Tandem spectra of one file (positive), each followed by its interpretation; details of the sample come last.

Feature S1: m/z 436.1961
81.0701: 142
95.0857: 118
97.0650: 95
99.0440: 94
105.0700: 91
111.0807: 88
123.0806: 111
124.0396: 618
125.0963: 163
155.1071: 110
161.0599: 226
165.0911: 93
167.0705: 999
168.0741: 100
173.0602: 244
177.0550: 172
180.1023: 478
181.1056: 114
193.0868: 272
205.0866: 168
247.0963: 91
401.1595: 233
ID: Ion formula probably C22H30NO8+. Estimated probability 0.86. Observed at 3.6 min.
Peak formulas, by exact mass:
- 81.0701 C6H9+
- 95.0857 C7H11+
- 97.0650 C6H9O+
- 99.0440 C5H7O2+
- 105.0700 C8H9+
- 111.0807 C7H11O+
- 123.0806 C8H11O+
- 125.0963 C8H13O+
- 155.1071 C9H15O2+
- 161.0599 C10H9O2+
- 165.0911 C10H13O2+
- 167.0705 C9H11O3+
- 173.0602 C11H9O2+
- 177.0550 C10H9O3+
- 180.1023 C10H14NO2+
- 193.0868 C11H13O3+
- 205.0866 C12H13O3+
- 247.0963 C14H15O4+
- 401.1595 C22H25O7+ (loss of H2O + NH3)

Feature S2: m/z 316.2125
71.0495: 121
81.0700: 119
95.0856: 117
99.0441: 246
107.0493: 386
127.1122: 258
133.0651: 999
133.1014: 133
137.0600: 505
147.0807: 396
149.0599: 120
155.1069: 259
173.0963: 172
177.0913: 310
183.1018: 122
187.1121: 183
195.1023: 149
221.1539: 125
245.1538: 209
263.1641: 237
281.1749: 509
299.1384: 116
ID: C16H30NO5+; most likely C16H26O5 as [M+NH4]+. No structure assigned. Estimated probability 0.82. Observed at 3.6 min.
Peak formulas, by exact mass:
- 71.0495 C4H7O+
- 81.0700 C6H9+
- 95.0856 C7H11+
- 99.0441 C5H7O2+
- 107.0493 C7H7O+
- 127.1122 C8H15O+
- 133.0651 C9H9O+
- 133.1014 C10H13+
- 137.0600 C8H9O2+
- 147.0807 C10H11O+
- 149.0599 C9H9O2+
- 155.1069 C9H15O2+
- 173.0963 C12H13O+
- 183.1018 C10H15O3+
- 187.1121 C13H15O+
- 221.1539 C14H21O2+ (loss of C2H9NO3)
- 245.1538 C16H21O2+ (loss of H9NO3)
- 263.1641 C16H23O3+ (loss of 2 H2O + NH3)
- 281.1749 C16H25O4+ (loss of H2O + NH3)

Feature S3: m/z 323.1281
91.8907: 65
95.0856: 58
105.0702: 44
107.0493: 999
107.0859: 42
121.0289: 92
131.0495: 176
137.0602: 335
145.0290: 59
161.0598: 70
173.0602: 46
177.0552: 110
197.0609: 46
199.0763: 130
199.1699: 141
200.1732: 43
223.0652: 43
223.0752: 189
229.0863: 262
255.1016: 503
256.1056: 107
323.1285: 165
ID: C20H19O4+; most likely C20H18O4 as [M+H]+. No structure assigned. Estimated probability 0.79. Observed at 4.2 min.
Possible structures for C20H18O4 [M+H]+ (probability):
- COc1cc(C=CC(=O)C=CC=Cc2ccc(O)cc2)ccc1O: 41%
- COc1cc(C=CC=CC(=O)C=Cc2ccc(O)cc2)ccc1O: 5%
- something else: 54%
Peak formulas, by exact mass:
- 95.0856 C7H11+
- 105.0702 C8H9+
- 107.0493 C7H7O+
- 107.0859 C8H11+
- 121.0289 C7H5O2+
- 131.0495 C9H7O+
- 137.0602 C8H9O2+
- 145.0290 C9H5O2+
- 161.0598 C10H9O2+
- 173.0602 C11H9O2+
- 177.0552 C10H9O3+
- 197.0609 C13H9O2+
- 199.0763 C13H11O2+
- 223.0752 C15H11O2+
- 229.0863 C14H13O3+ (loss of C6H6O)
- 255.1016 C16H15O3+ (loss of C4H4O)
- 323.1285 C20H19O4+ precursor

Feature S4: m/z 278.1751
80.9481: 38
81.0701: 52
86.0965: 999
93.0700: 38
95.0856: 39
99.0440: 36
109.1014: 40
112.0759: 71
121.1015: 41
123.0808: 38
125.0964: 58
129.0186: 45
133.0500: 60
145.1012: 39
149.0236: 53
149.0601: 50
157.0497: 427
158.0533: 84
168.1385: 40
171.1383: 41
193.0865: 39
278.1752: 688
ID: [M+H]+ of C16H23NO3; best candidate, uncertain: O=C(CCCCc1ccc(O)c(O)c1)N1CCCCC1. Likely class: Piperidines. Estimated probability 0.52. Observed at 3.7 min.
Possible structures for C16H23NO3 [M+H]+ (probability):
- O=C(CCCCc1ccc(O)c(O)c1)N1CCCCC1: 52%
- something else: 48%
Peak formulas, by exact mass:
- 81.0701 C6H9+
- 86.0965 C5H12N+
- 109.1014 C8H13+
- 112.0759 C6H10NO+
- 121.1015 C9H13+
- 125.0964 C8H13O+
- 149.0236 C8H5O3+
- 149.0601 C9H9O2+
- 171.1383 C10H19O2+
- 278.1752 C16H24NO3+ precursor

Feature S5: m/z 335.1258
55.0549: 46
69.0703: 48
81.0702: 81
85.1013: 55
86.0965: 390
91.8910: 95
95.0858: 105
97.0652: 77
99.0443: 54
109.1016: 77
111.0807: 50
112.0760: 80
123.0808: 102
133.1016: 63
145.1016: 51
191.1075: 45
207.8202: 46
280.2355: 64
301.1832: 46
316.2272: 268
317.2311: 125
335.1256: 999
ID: Low-mass fragments fit 145.1016 C11H13+, 133.1016 C10H13+, 123.0808 C8H11O+, 112.0760 C6H10NO+, 111.0807 C7H11O+, 109.1016 C8H13+, 99.0443 C5H7O2+, 97.0652 C6H9O+, 95.0858 C7H11+, 86.0965 C5H12N+, 85.1013 C6H13+, 81.0702 C6H9+, 69.0703 C5H9+, 55.0549 C4H7+. Often a marker: 86.0965 (leucine or isoleucine immonium); isomers are possible. Formula: undetermined. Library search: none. Observed at 4.0 min.

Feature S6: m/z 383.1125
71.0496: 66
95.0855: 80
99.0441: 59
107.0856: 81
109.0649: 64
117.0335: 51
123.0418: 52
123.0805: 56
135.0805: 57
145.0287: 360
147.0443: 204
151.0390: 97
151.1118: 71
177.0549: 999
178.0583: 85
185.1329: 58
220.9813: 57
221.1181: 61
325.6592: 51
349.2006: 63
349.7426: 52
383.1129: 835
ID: C21H19O7+; most likely C21H18O7 as [M+H]+. No structure assigned. Estimated probability 0.83. Observed at 4.0 min.
Possible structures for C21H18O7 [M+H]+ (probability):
- COc1cc(C=CC(=O)C(=O)C(=O)C=Cc2ccc(O)c(OC)c2)ccc1O: 10%
- COc1ccc2c(COC(=O)C=Cc3ccc(O)c(OC)c3)cc(=O)oc2c1: 5%
- something else: 85%
Peak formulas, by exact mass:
- 71.0496 C4H7O+
- 95.0855 C7H11+
- 99.0441 C5H7O2+
- 107.0856 C8H11+
- 109.0649 C7H9O+
- 117.0335 C8H5O+
- 123.0805 C8H11O+
- 135.0805 C9H11O+
- 145.0287 C9H5O2+
- 147.0443 C9H7O2+
- 151.0390 C8H7O3+
- 177.0549 C10H9O3+
- 383.1129 C21H19O7+ precursor

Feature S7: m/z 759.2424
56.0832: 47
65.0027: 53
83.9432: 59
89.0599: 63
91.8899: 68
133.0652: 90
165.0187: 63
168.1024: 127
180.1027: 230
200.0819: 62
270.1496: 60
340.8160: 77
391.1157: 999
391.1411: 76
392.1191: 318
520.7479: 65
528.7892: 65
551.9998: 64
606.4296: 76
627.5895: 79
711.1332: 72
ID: Low-mass fragments fit 168.1024 C9H14NO2+, 89.0599 C4H9O2+. Ranked ion formulas (unconfirmed): C27H43N4O21+, score 0.18. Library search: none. Observed at 4.0 min.

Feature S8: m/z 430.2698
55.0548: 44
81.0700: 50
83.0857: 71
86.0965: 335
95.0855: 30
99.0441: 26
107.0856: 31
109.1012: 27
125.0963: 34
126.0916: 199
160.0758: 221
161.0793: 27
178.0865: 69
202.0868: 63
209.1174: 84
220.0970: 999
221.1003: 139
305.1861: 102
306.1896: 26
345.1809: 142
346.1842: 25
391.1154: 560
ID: Ion formula probably C24H36N3O4+. Estimated probability 0.65. Observed at 3.9 min.
Peak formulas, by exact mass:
- 55.0548 C4H7+
- 81.0700 C6H9+
- 83.0857 C6H11+
- 86.0965 C5H12N+
- 126.0916 C7H12NO+
- 160.0758 C10H10NO+
- 178.0865 C10H12NO2+
- 202.0868 C12H12NO2+
- 209.1174 C12H17O3+
- 220.0970 C12H14NO3+
- 305.1861 C17H25N2O3+
- 345.1809 C19H25N2O4+ (loss of C5H11N)

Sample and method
Organism or sample type: Homo sapiens
MS platform: Q Exactive
Study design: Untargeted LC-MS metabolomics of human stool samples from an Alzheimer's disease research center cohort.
Material: stool
Title: U19 Stanford ADRC Samples
MassIVE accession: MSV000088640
